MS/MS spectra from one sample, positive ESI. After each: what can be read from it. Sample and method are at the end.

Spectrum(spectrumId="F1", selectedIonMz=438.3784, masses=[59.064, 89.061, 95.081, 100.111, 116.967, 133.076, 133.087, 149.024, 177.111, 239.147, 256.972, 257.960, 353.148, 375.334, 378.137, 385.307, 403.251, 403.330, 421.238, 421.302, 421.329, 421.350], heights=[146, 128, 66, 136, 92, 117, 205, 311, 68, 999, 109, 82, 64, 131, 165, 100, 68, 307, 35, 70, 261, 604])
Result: Composition C23H52NO6+; not identified further. This scan alone may not settle the call. RT = 1.1 min

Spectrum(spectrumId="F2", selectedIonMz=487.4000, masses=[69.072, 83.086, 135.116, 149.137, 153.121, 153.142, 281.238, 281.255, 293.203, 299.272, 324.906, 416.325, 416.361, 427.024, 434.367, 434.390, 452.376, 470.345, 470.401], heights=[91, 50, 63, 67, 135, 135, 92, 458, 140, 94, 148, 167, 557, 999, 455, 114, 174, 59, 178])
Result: Best ion formula, uncertain: C28H55O6+. This scan alone may not settle the call. RT = 1.1 min

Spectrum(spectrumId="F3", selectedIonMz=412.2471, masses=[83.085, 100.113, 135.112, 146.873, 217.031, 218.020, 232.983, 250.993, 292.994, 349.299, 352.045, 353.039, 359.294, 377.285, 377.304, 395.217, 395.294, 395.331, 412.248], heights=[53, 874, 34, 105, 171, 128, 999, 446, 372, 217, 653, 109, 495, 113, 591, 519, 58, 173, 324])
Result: By mass alone: 100.113 C6H14N+, 83.085 C6H11+. RT = 1.1 min

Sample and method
Sample origin: Homo sapiens
Sample: material: fasted plasma; method: positive mode QTOF; clinical group: bipolar disorder (type I)
Project: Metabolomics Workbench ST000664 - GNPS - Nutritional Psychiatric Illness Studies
